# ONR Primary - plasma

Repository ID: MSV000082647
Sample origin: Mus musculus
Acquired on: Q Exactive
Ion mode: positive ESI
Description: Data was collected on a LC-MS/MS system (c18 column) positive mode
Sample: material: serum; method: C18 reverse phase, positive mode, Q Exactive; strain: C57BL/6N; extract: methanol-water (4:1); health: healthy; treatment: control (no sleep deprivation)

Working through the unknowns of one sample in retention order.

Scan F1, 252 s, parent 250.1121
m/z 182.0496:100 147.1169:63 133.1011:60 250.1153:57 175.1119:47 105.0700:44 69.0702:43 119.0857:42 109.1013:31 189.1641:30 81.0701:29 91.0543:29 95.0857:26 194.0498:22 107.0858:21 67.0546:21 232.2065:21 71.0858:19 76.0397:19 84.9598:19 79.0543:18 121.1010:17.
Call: Losses from the precursor: C4H8 to 194.0498, C5H8 to 182.0496. Low-mass fragments fit 147.1169 C11H15+, 133.1011 C10H13+, 121.1010 C9H13+, 119.0857 C9H11+, 109.1013 C8H13+, 107.0858 C8H11+, 105.0700 C8H9+, 95.0857 C7H11+, 91.0543 C7H7+, 81.0701 C6H9+, 79.0543 C6H7+, 76.0397 C2H6NO2+, 71.0858 C5H11+, 69.0702 C5H9+, 67.0546 C5H7+. Commonly read as 91.0543 (benzyl or tropylium), though other structures fit.

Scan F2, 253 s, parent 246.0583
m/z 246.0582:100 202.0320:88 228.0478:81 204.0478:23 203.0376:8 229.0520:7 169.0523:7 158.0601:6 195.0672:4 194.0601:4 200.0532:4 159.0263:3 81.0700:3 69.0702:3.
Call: Likely formula C13H11NO2S ([M+H]+, ion C13H12NO2S+).
Annotated peaks: 158.0601: C10H8NO+ (C3H4OS lost); 194.0601: C13H8NO+ (H4OS lost); 200.0532: C12H10NS+ (CH2O2 lost); 202.0320: C11H8NOS+ (C2H4O lost); 204.0478: C11H10NOS+ (C2H2O lost); 228.0478: C13H10NOS+ (H2O lost); 246.0582: precursor

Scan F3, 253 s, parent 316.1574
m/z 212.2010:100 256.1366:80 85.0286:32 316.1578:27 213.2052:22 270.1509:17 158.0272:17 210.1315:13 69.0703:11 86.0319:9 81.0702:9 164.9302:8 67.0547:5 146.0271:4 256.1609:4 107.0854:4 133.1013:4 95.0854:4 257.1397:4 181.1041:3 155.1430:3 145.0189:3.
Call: Losses from the precursor: C2H4O2 to 256.1366. Formula candidates: C15H26NO4S+, score 0.83. The first would be C15H25NO4S as [M+H]+. Assuming C15H26NO4S+: fragments: 256.1366 C13H22NO2S+, 212.2010 C13H26NO+, 210.1315 C12H20NS+, 158.0272 C6H8NO2S+, 146.0271 C5H8NO2S+, 85.0286 C4H5O2+, 81.0702 C6H9+, 69.0703 C5H9+, 67.0547 C5H7+.

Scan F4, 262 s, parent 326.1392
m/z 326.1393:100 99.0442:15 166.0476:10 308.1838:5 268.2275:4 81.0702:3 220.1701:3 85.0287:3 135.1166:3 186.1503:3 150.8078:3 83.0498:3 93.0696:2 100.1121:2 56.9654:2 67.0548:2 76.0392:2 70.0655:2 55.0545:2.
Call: Low-mass fragments fit 135.1166 C10H15+, 100.1121 C6H14N+, 99.0442 C5H7O2+, 93.0696 C7H9+, 85.0287 C4H5O2+, 81.0702 C6H9+, 76.0392 C2H6NO2+, 70.0655 C4H8N+, 67.0548 C5H7+, 55.0545 C4H7+.

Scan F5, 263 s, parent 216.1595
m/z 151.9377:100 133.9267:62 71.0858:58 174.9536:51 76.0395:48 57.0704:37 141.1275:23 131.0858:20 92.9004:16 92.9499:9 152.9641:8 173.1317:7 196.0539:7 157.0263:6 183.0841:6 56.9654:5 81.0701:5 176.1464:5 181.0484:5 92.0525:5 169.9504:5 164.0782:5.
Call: Likely formula C11H21NO3 ([M+H]+, ion C11H22NO3+).

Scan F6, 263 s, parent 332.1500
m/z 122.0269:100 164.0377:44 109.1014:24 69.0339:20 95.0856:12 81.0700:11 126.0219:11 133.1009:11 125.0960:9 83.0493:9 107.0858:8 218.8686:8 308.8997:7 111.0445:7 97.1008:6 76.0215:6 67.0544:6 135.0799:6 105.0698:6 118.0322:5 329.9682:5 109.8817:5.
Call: Low-mass fragments fit 133.1009 C10H13+, 125.0960 C8H13O+, 111.0445 C6H7O2+, 109.1014 C8H13+, 107.0858 C8H11+, 105.0698 C8H9+, 97.1008 C7H13+, 95.0856 C7H11+, 83.0493 C5H7O+, 81.0700 C6H9+, 69.0339 C4H5O+, 67.0544 C5H7+. Formula candidates: C13H27NNaO5S+, score 0.08.

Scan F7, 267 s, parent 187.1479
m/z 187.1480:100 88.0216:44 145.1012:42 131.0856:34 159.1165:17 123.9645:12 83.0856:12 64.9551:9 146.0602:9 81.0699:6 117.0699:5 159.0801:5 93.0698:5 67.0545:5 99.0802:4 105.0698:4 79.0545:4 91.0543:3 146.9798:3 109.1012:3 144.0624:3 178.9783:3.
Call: Composition C14H19+; not identified further.
Annotated peaks: 67.0545: C5H7+; 79.0545: C6H7+; 81.0699: C6H9+; 83.0856: C6H11+; 91.0543: C7H7+ (C7H12 lost); 93.0698: C7H9+ (C7H10 lost); 105.0698: C8H9+ (C6H10 lost); 109.1012: C8H13+ (C6H6 lost); 117.0699: C9H9+ (C5H10 lost); 131.0856: C10H11+ (C4H8 lost); 145.1012: C11H13+ (C3H6 lost); 159.1165: C12H15+ (C2H4 lost); 187.1480: precursor

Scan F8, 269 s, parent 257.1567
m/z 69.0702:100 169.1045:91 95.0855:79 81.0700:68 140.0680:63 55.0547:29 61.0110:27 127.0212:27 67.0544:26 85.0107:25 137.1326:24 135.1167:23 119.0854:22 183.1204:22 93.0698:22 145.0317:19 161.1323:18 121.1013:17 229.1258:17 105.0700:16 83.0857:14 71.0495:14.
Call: Tentative composition C14H25O2S+.
Annotated peaks: 55.0547: C4H7+; 61.0110: C2H5S+; 67.0544: C5H7+; 69.0702: C5H9+; 71.0495: C4H7O+; 81.0700: C6H9+; 83.0857: C6H11+; 85.0107: C4H5S+; 93.0698: C7H9+; 95.0855: C7H11+; 105.0700: C8H9+; 119.0854: C9H11+; 121.1013: C9H13+; 127.0212: C6H7OS+; 135.1167: C10H15+; 137.1326: C10H17+; 145.0317: C6H9O2S+; 161.1323: C12H17+ (C2H8O2S lost); 169.1045: C10H17S+ (C4H8O2 lost); 183.1204: C11H19S+ (C3H6O2 lost); 229.1258: C12H21O2S+ (C2H4 lost)

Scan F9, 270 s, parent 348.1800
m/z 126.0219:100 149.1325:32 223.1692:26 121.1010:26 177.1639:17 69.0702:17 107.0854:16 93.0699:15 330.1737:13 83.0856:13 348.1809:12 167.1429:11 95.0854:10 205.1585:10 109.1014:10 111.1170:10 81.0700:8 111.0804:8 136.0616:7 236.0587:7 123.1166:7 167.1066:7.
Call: Tentative composition C19H26NO5+. The call may need more than this one scan.
Annotated peaks: 69.0702: C5H9+; 81.0700: C6H9+; 83.0856: C6H11+; 93.0699: C7H9+; 95.0854: C7H11+; 107.0854: C8H11+; 109.1014: C8H13+; 111.0804: C7H11O+; 111.1170: C8H15+; 121.1010: C9H13+; 123.1166: C9H15+; 149.1325: C11H17+; 167.1066: C10H15O2+; 167.1429: C11H19O+; 177.1639: C13H21+; 205.1585: C14H21O+; 223.1692: C14H23O2+; 348.1809: precursor

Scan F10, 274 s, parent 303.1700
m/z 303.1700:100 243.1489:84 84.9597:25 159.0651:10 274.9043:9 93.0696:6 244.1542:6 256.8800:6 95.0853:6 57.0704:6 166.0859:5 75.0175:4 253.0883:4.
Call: Likely formula C17H22N2O3 ([M+H]+, ion C17H23N2O3+).
Annotated peaks: 57.0704: C4H9+; 93.0696: C7H9+; 95.0853: C7H11+; 166.0859: C9H12NO2+; 243.1489: C15H19N2O+ (C2H4O2 lost); 303.1700: precursor

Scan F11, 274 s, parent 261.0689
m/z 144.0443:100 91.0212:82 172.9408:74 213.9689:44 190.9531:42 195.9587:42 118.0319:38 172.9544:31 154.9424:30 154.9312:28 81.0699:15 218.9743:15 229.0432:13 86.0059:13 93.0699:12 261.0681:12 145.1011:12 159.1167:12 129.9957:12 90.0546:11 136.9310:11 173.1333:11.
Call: Losses from the precursor: CH4O to 229.0432. Low-mass fragments fit 145.1011 C11H13+, 93.0699 C7H9+, 90.0546 C3H8NO2+, 81.0699 C6H9+.

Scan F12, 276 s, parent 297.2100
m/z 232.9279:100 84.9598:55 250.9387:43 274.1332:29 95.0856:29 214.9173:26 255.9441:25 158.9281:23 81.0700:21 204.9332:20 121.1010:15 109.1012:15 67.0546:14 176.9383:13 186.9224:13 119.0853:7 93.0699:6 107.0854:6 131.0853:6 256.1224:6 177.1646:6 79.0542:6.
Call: Low-mass fragments fit 121.1010 C9H13+, 119.0853 C9H11+, 109.1012 C8H13+, 107.0854 C8H11+, 95.0856 C7H11+, 93.0699 C7H9+, 81.0700 C6H9+, 79.0542 C6H7+, 67.0546 C5H7+.

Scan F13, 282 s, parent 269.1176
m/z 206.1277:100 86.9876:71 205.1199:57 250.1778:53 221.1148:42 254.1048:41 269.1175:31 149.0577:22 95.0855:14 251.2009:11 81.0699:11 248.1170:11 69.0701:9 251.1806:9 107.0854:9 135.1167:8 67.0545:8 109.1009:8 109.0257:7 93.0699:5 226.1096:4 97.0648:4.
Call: Losses from the precursor: CH4S to 221.1148. Low-mass fragments fit 107.0854 C8H11+, 95.0855 C7H11+, 81.0699 C6H9+, 69.0701 C5H9+, 67.0545 C5H7+.

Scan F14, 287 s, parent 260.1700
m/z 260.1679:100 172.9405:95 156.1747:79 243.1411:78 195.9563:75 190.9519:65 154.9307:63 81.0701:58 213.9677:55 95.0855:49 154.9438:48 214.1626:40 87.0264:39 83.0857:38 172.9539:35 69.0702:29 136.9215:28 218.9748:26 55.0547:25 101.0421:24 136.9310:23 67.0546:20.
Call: Low-mass fragments fit 83.0857 C6H11+, 81.0701 C6H9+, 69.0702 C5H9+, 67.0546 C5H7+, 55.0547 C4H7+.

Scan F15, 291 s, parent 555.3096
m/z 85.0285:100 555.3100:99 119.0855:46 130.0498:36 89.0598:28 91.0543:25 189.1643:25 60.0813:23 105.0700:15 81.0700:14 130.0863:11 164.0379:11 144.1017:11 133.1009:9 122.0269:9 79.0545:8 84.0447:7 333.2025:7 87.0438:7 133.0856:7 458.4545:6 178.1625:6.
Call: Formula candidates: C28H47N2O7S+, score 0.59. Assuming C28H47N2O7S+: main product ions: 333.2025 C15H29N2O6+, 189.1643 C14H21+, 164.0379 C5H10NO3S+, 144.1017 C7H14NO2+, 133.1009 C10H13+, 130.0863 C6H12NO2+, 130.0498 C5H8NO3+, 122.0269 C3H8NO2S+, 119.0855 C9H11+, 105.0700 C8H9+, 91.0543 C7H7+, 87.0438 C4H7O2+, 85.0285 C4H5O2+, 84.0447 C4H6NO+, 81.0700 C6H9+, 79.0545 C6H7+, 60.0813 C3H10N+.

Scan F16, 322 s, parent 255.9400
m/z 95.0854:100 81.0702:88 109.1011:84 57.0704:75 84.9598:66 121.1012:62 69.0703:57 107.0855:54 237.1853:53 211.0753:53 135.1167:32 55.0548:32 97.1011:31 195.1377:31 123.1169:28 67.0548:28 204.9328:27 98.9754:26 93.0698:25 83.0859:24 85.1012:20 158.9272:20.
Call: Low-mass fragments fit 55.0548 C4H7+.

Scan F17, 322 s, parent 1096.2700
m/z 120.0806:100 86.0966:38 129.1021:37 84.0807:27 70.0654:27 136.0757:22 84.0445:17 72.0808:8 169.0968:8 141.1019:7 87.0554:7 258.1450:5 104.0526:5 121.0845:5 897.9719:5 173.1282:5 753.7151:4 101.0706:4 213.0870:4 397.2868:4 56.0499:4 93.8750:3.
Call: Low-mass fragments fit 169.0968 C8H13N2O2+, 141.1019 C7H13N2O+, 136.0757 C8H10NO+, 129.1021 C6H13N2O+, 120.0806 C8H10N+, 87.0554 C3H7N2O+, 86.0966 C5H12N+, 84.0807 C5H10N+, 84.0445 C4H6NO+, 72.0808 C4H10N+, 70.0654 C4H8N+. Commonly read as 136.0757 (tyrosine immonium), 120.0806 (phenylalanine immonium), 86.0966 (leucine or isoleucine immonium), though other structures fit.

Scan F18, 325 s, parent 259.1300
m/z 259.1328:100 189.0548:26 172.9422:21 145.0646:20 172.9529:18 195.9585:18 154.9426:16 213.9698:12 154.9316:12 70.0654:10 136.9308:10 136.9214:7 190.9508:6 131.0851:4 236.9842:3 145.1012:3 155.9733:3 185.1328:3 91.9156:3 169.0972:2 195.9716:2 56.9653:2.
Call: Low-mass fragments fit 169.0972 C8H13N2O2+, 145.1012 C11H13+, 131.0851 C10H11+, 70.0654 C4H8N+. Commonly read as 70.0654 (proline immonium), though other structures fit.

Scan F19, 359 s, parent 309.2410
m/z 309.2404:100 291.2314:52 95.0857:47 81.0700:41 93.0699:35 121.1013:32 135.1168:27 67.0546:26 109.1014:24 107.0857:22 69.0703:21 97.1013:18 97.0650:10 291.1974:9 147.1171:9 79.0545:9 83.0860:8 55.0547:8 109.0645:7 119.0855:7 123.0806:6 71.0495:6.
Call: Losses from the precursor: H2O to 291.2314. Low-mass fragments fit 147.1171 C11H15+, 135.1168 C10H15+, 123.0806 C8H11O+, 121.1013 C9H13+, 119.0855 C9H11+, 109.1014 C8H13+, 109.0645 C7H9O+, 107.0857 C8H11+, 97.1013 C7H13+, 97.0650 C6H9O+, 95.0857 C7H11+, 93.0699 C7H9+, 83.0860 C6H11+, 81.0700 C6H9+, 79.0545 C6H7+, 71.0495 C4H7O+, 69.0703 C5H9+, 67.0546 C5H7+, 55.0547 C4H7+.

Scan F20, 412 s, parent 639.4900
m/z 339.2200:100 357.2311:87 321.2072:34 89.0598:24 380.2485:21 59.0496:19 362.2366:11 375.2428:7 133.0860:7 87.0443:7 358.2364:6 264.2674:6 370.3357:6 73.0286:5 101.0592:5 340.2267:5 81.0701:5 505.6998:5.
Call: Low-mass fragments fit 133.0860 C6H13O3+, 89.0598 C4H9O2+, 87.0443 C4H7O2+, 73.0286 C3H5O2+, 59.0496 C3H7O+. Commonly read as 89.0598 (polyethylene glycol unit), though other structures fit.

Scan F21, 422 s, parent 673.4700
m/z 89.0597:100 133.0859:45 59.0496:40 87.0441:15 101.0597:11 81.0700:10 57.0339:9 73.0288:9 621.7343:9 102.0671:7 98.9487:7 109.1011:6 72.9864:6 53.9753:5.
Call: Tentative composition C40H65O8+. The call may need more than this one scan.
Ranked candidates for C20H32O4 [2M+H]+: Dihydroagathic acid, C=C1CCC2C(C)(C(=O)O)CCCC2(C)C1CCC(C)CC(=O)O 0.30; none of these 0.70
Annotated peaks: 57.0339: C3H5O+; 59.0496: C3H7O+; 73.0288: C3H5O2+; 81.0700: C6H9+; 87.0441: C4H7O2+; 101.0597: C5H9O2+; 109.1011: C8H13+

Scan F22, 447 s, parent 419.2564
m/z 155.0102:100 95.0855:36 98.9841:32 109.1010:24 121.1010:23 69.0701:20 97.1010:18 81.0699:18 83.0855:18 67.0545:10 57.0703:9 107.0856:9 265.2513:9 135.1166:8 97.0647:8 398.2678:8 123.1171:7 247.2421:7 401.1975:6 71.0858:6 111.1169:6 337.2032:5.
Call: [M+H]+ of C21H39O6P; a weak lead is CPA(18:1(9Z)/0:0), CCCCCCCCC=CCCCCCCCC(=O)OCC1COP(=O)(O)O1 or something close to it. Class: Glycerophospholipids.
Annotated peaks: 57.0703: C4H9+; 67.0545: C5H7+; 69.0701: C5H9+; 71.0858: C5H11+; 81.0699: C6H9+; 83.0855: C6H11+; 95.0855: C7H11+; 97.0647: C6H9O+; 97.1010: C7H13+; 98.9841: H4O4P+; 107.0856: C8H11+; 109.1010: C8H13+; 111.1169: C8H15+; 121.1010: C9H13+; 123.1171: C9H15+; 135.1166: C10H15+; 155.0102: C3H8O5P+; 247.2421: C18H31+
